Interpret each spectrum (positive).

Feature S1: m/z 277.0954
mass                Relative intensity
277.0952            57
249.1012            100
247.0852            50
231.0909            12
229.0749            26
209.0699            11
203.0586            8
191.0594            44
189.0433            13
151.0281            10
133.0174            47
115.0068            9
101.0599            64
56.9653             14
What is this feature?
Likely calcium adduct ion: CaC10H21O6+. Eluted at 2.2 min.

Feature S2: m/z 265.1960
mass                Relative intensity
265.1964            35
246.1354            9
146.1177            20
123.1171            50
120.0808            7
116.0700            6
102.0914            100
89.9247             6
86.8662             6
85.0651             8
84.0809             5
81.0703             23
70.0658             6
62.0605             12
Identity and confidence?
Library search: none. No confident formula. Fragments with one fitting formula: 146.1177 C7H16NO2+, 102.0914 C5H12NO+, 81.0703 C6H9+, 62.0605 C2H8NO+. Eluted at 2.2 min.

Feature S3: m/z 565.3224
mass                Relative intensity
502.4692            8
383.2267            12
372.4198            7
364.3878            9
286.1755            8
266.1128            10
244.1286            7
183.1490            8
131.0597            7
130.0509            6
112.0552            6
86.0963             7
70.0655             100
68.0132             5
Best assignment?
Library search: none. No confident formula. Fragments with one fitting formula: 86.0963 C5H12N+, 70.0655 C4H8N+, 68.0132 C3H2NO+. Often a marker: 70.0655 (proline immonium); isomers are possible. Eluted at 2.3 min.

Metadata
Organism or sample type: Homo sapiens
MS platform: Q Exactive
Material: saliva
Extract: 80% methanol
Time: 12:00 h
Project: SEED - Saliva Dataset
Accession: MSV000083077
